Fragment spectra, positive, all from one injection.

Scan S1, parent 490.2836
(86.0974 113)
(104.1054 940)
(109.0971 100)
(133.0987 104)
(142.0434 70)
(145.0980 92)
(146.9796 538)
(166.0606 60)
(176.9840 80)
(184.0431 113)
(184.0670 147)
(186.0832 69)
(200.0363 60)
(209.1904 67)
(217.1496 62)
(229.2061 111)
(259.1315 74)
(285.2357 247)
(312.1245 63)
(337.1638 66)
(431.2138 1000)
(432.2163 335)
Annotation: Fragments with one fitting formula: 86.0974 C5H12N+. It comes off at 6.1 min.

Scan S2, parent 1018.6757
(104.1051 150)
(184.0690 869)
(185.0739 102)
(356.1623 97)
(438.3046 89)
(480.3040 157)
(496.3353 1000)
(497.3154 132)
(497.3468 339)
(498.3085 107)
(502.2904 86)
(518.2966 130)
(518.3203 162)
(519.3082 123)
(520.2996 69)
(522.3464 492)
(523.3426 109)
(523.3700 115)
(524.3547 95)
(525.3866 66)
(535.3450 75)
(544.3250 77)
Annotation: [M+H-H2O]+ of C53H93N7O13; probably Surfactin C, CC(C)CCCCCCCCCC1CC(O)=NC(CCC(=O)O)C(O)=NC(CC(C)C)C(O)=NC(CC(C)C)C(O)=NC(C(C)C)C(O)=NC(CC(=O)O)C(O)=NC(CC(C)C)C(O)=NC(CC(C)C)C(=O)O1 or a near isomer. It comes off at 6.7 min.
Structure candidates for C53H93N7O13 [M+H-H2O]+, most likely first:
- Surfactin C, CC(C)CCCCCCCCCC1CC(O)=NC(CCC(=O)O)C(O)=NC(CC(C)C)C(O)=NC(CC(C)C)C(O)=NC(C(C)C)C(O)=NC(CC(=O)O)C(O)=NC(CC(C)C)C(O)=NC(CC(C)C)C(=O)O1 (0.28)
- none of these (0.72)

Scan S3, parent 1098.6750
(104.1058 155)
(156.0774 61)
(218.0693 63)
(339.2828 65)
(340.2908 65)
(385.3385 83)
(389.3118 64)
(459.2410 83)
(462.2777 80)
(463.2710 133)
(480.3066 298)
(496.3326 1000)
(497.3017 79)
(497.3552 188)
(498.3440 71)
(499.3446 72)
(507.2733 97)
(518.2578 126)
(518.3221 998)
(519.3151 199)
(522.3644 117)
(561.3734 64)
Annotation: Fragments with one fitting formula: 104.1058 C5H14NO+. Commonly read as 104.1058 (choline), though other structures fit. It comes off at 6.7 min.

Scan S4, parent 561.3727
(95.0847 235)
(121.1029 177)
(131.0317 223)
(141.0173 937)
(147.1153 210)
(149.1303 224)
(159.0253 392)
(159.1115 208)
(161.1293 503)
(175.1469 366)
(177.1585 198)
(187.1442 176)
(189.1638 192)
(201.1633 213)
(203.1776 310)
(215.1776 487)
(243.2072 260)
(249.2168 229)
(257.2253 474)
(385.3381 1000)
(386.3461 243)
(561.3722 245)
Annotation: Neutral losses: C6H8O6 to 385.3381. It comes off at 6.7 min.

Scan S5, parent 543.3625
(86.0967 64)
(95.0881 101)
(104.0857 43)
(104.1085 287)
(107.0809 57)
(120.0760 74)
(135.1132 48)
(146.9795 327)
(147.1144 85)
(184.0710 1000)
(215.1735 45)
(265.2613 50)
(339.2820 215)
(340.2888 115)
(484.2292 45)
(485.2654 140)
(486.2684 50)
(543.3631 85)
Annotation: Fragments with one fitting formula: 107.0809 C3H11N2O2+, 86.0967 C5H12N+. It comes off at 6.8 min.

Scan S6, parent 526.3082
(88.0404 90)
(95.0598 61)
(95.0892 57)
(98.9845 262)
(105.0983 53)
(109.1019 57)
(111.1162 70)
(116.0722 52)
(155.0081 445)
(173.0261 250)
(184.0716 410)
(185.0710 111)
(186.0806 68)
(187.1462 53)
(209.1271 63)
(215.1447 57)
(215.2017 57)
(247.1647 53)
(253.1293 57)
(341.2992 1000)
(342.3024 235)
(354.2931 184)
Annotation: Fragments with one fitting formula: 111.1162 C8H15+, 109.1019 C8H13+, 95.0598 C5H7N2+. It comes off at 7.1 min.

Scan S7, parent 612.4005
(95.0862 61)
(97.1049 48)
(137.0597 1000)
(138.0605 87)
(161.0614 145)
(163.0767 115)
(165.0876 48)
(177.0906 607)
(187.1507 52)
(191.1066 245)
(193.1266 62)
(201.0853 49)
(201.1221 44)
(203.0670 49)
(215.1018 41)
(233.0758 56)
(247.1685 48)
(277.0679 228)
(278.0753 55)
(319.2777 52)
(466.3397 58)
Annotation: Tentative composition C35H54N3O6+. It comes off at 7.1 min.

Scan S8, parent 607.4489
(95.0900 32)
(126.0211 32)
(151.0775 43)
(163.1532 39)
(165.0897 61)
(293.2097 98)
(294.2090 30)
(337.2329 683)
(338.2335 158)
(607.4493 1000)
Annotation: Tentative composition C34H64NaO7+. It comes off at 7.6 min.

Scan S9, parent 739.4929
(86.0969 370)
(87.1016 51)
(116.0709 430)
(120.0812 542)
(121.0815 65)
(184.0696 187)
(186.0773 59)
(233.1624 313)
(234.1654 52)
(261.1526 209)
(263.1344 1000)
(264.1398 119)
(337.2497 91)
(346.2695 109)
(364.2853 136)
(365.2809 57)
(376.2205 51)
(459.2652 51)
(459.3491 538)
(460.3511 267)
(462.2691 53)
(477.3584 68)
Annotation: C42H67N4O7+; most likely C42H66N4O7 as [M+H]+. No structure assigned. This scan alone may not settle the call. It comes off at 8.0 min.

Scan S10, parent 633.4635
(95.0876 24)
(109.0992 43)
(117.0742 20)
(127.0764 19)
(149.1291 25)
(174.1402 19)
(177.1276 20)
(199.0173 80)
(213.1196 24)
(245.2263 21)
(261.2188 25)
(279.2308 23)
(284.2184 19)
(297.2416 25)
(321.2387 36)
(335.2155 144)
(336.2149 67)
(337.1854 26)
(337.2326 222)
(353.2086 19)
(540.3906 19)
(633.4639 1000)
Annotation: Tentative composition C36H66NaO7+. This scan alone may not settle the call. It comes off at 8.1 min.

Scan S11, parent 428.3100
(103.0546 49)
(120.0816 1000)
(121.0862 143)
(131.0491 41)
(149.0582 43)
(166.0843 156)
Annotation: Formula candidates: C22H42N3O5+, score 0.15. Fragments with one fitting formula: 120.0816 C8H10N+. Commonly read as 120.0816 (phenylalanine immonium), though other structures fit. It comes off at 8.3 min.

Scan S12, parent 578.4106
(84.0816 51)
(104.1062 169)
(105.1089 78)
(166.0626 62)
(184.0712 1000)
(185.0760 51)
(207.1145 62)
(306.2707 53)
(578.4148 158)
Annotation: Fragments with one fitting formula: 104.1062 C5H14NO+, 84.0816 C5H10N+. Commonly read as 104.1062 (choline), though other structures fit. It comes off at 8.4 min.

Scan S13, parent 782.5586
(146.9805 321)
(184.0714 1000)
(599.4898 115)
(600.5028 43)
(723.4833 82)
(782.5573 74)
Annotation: Tentative composition C42H82NNaO8P+. Likely class: Glycerophospholipids. It comes off at 8.8 min.

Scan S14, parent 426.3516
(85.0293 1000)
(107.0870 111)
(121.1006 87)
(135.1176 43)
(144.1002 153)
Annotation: Fragments with one fitting formula: 121.1006 C9H13+, 85.0293 C4H5O2+. It comes off at 8.9 min.

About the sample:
Organism or sample type: Mus musculus
Acquired on: maXis
Preparation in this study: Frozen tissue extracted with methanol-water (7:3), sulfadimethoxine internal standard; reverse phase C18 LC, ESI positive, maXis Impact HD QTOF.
Health: healthy
Background: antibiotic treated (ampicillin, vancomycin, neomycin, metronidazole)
Material: ileum
Extract: methanol-water (7:3)
Method: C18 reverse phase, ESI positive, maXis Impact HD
Treatment: vehicle gavage
Project: Antibiotic Mice All Tissue
Repository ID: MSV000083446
